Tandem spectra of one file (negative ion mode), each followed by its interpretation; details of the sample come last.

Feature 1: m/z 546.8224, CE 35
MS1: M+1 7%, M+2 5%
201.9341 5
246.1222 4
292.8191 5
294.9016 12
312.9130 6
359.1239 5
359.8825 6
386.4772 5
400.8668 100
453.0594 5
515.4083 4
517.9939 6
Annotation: Reads as inorganic or metal-containing ion. Confidence 0.80. Retention time: 0.8 min.

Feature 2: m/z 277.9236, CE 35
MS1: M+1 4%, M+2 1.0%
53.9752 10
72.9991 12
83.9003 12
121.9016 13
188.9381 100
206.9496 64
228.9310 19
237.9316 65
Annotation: Reads as inorganic or metal-containing ion. Confidence 0.80. Retention time: 1.1 min.

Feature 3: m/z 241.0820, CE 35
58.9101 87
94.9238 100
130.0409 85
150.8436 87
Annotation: Tentative composition C10H13N2O5-. The spectrum may be mixed. Retention time: 2.5 min.

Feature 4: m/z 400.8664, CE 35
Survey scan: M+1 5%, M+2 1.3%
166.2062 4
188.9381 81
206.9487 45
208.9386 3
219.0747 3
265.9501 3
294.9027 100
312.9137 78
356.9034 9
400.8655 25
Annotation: Reads as inorganic or metal-containing ion. Confidence 0.80. Retention time: 3.2 min.

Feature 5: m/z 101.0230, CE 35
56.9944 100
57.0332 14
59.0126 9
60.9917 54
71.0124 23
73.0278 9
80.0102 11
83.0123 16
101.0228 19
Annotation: Formula: undetermined. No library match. The spectrum may be mixed. Retention time: 5.9 min.

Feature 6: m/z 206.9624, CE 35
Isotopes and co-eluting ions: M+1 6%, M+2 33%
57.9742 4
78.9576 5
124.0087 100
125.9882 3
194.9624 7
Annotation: Tentative formulas, best first: C7H5Cl2O3- 0.08. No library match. Retention time: 7.3 min.

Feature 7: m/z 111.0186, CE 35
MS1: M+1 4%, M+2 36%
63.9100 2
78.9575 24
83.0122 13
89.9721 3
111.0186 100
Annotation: Reads as inorganic or metal-containing ion. Confidence 0.65. Retention time: 8.1 min.

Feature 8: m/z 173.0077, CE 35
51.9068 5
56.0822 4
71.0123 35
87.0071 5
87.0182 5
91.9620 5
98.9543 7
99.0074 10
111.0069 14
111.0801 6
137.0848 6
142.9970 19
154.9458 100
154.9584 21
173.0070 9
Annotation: Tentative composition C6H5O6-. Another ion of the same compound would help confirm this. Much of the strong signal is not assigned to this ion. The spectrum may be mixed. Retention time: 8.3 min.

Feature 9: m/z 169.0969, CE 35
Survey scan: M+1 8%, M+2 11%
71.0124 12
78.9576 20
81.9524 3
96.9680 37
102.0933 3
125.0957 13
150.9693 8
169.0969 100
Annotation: Tentative composition C8H13N2O2-. This spectrum alone may not be enough to confirm it. Retention time: 9.2 min.

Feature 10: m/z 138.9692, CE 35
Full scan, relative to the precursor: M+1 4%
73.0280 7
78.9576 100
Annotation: Reads as inorganic or metal-containing ion. Confidence 0.65. Retention time: 9.9 min.

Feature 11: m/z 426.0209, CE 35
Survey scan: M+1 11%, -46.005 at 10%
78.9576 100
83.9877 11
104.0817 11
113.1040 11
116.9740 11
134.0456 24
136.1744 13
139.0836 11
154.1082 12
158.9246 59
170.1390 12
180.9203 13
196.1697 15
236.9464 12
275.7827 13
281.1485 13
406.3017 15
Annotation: Ion formula C10H14N5O10P2-; adduct and structure open. Retention time: 10.1 min.

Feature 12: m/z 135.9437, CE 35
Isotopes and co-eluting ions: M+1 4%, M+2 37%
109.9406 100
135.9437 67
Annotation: Reads as inorganic or metal-containing ion. Confidence 0.65. Retention time: 10.5 min.

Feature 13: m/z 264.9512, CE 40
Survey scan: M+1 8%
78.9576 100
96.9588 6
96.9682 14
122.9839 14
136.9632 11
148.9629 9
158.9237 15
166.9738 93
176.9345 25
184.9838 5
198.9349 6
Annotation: [M-H]- of C3H8O10P2, probably 2,3-Bisphosphoglyceric acid, O=C(O)C(COP(=O)(O)O)OP(=O)(O)O. Retention time: 10.9 min.

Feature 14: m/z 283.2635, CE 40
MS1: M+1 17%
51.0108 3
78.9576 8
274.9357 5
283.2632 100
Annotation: Ion formula C18H35O2-; adduct and structure open. Retention time: 11.8 min.

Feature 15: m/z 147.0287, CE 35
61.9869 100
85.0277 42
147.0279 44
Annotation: Tentative composition C5H7O5-. A better scan would help confirm this. Much of the strong signal is not assigned to this ion. The spectrum may be mixed. Retention time: 12.0 min.

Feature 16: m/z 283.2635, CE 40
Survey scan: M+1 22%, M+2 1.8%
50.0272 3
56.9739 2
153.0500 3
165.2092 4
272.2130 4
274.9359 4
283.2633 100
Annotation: Tentative composition C18H35O2-. Retention time: 12.2 min.

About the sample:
Source: Mus musculus
MS platform: Thermo Q Exactive Orbitrap
Study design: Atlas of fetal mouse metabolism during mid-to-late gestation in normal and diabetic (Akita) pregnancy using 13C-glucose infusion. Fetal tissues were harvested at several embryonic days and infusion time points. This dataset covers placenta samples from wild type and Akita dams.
Material: placenta
Method: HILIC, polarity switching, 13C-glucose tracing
Genotype: wild type
Run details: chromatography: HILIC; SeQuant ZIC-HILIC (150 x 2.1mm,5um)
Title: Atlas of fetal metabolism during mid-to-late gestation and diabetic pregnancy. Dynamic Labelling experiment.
